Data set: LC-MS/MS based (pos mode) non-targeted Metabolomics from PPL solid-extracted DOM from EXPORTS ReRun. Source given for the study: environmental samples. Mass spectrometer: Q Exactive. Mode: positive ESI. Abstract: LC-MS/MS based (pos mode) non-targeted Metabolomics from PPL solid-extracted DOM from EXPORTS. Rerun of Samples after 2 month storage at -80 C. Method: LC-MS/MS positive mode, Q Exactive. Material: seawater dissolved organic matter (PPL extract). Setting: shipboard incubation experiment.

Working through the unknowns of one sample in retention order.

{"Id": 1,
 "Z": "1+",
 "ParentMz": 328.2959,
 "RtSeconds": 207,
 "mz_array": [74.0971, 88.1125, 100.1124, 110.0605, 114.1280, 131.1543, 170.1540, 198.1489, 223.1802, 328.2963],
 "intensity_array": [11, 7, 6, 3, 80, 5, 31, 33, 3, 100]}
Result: Ion C18H38N3O2+, likely [M+H]+ of C18H37N3O2; structure open.
Ranked candidates for C18H37N3O2 [M+H]+: 0.11 CCCCCNC(=O)CCCCC(=O)NCCCCCCNC (in silico) | 0.89 none of these

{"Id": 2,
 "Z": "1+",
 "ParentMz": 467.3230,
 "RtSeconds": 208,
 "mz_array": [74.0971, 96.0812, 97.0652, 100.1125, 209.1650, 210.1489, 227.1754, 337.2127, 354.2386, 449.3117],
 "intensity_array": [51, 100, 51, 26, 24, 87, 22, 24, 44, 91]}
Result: Ion C24H43N4O5+, likely [M+H]+ of C24H42N4O5; structure open.

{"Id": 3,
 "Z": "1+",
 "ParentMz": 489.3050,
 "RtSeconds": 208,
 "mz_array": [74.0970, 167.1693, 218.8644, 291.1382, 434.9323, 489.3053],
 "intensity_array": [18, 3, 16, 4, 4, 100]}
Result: Ion formula C24H42N4NaO5+; adduct and structure open. This ion alone may not settle the call.

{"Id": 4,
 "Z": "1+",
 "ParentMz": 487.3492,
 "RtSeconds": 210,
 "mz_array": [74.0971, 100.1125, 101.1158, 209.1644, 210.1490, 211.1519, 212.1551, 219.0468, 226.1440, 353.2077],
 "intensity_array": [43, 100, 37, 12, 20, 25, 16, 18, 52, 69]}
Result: Best ion formula, uncertain: C24H47N4O6+. This ion alone may not settle the call.

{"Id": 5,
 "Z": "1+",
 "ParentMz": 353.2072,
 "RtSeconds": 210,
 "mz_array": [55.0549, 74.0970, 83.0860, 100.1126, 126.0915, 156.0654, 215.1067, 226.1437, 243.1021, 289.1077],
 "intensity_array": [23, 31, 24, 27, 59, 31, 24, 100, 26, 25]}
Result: Best ion formula, uncertain: C18H29N2O5+. This ion alone may not settle the call.

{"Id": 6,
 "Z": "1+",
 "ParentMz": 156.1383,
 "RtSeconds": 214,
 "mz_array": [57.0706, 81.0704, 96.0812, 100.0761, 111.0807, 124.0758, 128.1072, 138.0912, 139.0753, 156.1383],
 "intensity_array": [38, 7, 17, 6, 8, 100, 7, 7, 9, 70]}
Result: Ion C9H18NO+, likely [M+H]+ of C9H17NO; structure open.

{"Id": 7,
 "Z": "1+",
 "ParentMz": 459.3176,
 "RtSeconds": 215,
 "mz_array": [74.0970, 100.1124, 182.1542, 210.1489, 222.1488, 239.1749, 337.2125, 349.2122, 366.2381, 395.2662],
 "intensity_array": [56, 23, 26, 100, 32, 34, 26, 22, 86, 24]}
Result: Fragments with one fitting formula: 100.1124 C6H14N+, 74.0970 C4H12N+.

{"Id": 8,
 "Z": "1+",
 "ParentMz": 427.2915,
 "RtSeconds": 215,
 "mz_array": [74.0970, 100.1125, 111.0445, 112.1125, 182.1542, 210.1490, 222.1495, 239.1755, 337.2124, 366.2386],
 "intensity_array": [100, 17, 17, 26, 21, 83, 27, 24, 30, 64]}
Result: Fragments with one fitting formula: 112.1125 C7H14N+, 111.0445 C6H7O2+, 100.1125 C6H14N+, 74.0970 C4H12N+. Candidate ion formulas, none certain: C21H39N4O5+ 0.40.
